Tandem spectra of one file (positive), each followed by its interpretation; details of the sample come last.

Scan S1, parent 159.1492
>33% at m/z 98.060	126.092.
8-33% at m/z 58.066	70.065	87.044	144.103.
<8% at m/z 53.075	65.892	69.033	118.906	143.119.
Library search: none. No confident formula. By mass alone: 70.065 C4H8N+, 58.066 C3H8N+. Eluted at 14.5 min.

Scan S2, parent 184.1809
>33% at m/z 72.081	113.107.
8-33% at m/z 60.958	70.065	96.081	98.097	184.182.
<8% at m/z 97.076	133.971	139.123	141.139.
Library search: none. No confident formula. By mass alone: 141.139 C8H17N2+, 113.107 C6H13N2+, 98.097 C6H12N+, 97.076 C5H9N2+, 96.081 C6H10N+, 72.081 C4H10N+, 70.065 C4H8N+. Eluted at 14.6 min.

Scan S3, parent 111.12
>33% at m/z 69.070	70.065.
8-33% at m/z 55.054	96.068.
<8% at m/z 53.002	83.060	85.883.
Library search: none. No confident formula. Eluted at 14.6 min.

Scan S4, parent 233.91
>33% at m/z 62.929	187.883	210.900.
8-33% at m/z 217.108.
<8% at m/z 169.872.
Reads as inorganic or metal-containing ion. Eluted at 14.6 min.

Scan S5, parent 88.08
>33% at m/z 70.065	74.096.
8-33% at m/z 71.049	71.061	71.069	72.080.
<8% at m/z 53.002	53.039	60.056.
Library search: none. No confident formula. Eluted at 14.7 min.

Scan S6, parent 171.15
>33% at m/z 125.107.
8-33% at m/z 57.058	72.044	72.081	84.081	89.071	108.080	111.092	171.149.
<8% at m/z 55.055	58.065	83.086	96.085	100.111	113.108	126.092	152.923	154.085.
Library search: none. No confident formula. By mass alone: 125.107 C7H13N2+, 111.092 C6H11N2+, 89.071 C3H9N2O+, 84.081 C5H10N+, 72.081 C4H10N+, 72.044 C3H6NO+, 55.055 C4H7+. Eluted at 14.6 min.

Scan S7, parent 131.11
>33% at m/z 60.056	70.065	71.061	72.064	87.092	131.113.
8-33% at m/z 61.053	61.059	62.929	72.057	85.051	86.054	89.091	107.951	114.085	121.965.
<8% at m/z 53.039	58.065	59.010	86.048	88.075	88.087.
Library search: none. No confident formula. Eluted at 14.8 min.

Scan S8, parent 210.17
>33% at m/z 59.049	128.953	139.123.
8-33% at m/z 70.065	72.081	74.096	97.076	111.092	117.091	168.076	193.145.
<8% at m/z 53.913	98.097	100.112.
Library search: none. No confident formula. By mass alone: 139.123 C8H15N2+, 111.092 C6H11N2+, 97.076 C5H9N2+, 74.096 C4H12N+. Eluted at 14.6 min.

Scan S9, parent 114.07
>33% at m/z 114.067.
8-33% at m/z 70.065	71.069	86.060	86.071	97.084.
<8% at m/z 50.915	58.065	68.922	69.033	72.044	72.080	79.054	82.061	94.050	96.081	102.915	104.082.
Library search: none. No confident formula. Eluted at 14.7 min.

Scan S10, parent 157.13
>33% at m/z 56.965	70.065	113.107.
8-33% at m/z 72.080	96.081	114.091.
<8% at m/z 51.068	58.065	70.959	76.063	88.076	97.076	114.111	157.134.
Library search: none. No confident formula. By mass alone: 113.107 C6H13N2+. Eluted at 14.7 min.

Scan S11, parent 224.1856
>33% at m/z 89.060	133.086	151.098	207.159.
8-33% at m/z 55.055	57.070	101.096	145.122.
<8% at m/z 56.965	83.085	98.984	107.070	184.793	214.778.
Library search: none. No confident formula. By mass alone: 151.098 C7H11N4+, 107.070 C4H11O3+. Eluted at 14.8 min.

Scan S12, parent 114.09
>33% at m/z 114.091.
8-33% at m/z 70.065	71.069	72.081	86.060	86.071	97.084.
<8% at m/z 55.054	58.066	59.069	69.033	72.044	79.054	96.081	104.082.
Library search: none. No confident formula. By mass alone: 96.081 C6H10N+, 86.071 C3H8N3+, 86.060 C4H8NO+, 72.081 C4H10N+, 72.044 C3H6NO+, 70.065 C4H8N+, 69.033 C4H5O+, 58.066 C3H8N+, 55.054 C4H7+. Eluted at 14.7 min.

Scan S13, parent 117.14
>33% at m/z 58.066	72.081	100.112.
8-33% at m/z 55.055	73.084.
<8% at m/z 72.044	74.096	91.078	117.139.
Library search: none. No confident formula. By mass alone: 100.112 C6H14N+, 74.096 C4H12N+, 72.081 C4H10N+, 58.066 C3H8N+. Eluted at 14.8 min.

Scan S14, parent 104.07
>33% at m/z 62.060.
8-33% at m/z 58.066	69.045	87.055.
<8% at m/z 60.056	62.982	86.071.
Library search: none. No confident formula. By mass alone: 62.060 C2H8NO+, 58.066 C3H8N+. Eluted at 14.7 min.

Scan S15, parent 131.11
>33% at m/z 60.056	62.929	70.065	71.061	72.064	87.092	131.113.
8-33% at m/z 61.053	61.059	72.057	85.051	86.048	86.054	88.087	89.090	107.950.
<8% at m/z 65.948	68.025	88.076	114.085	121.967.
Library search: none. No confident formula. Eluted at 14.8 min.

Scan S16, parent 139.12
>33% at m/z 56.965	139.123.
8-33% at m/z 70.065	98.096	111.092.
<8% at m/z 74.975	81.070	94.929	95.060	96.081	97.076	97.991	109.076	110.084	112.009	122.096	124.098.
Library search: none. No confident formula. Eluted at 14.8 min.

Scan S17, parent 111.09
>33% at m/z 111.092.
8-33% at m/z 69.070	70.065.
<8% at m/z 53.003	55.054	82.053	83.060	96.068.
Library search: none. No confident formula. By mass alone: 83.060 C4H7N2+, 70.065 C4H8N+, 69.070 C5H9+, 55.054 C4H7+. Eluted at 14.6 min.

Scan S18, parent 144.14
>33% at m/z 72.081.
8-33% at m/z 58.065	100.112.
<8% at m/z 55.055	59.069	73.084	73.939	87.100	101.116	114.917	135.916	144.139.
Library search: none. No confident formula. By mass alone: 100.112 C6H14N+, 72.081 C4H10N+, 58.065 C3H8N+. Eluted at 14.7 min.

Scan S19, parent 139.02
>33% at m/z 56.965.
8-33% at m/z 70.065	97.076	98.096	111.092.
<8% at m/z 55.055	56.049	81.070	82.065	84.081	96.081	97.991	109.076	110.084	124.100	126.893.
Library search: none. No confident formula. Eluted at 14.6 min.

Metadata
Organism: Homo sapiens
Instrument: Q Exactive
Method: pHILIC, Q Exactive, positive mode MS/MS
Smoking: NonSmoker
Material: urine
Extract: chloroform/methanol/water (1:3:1)
Clinical group: resistant hypertension patients
Data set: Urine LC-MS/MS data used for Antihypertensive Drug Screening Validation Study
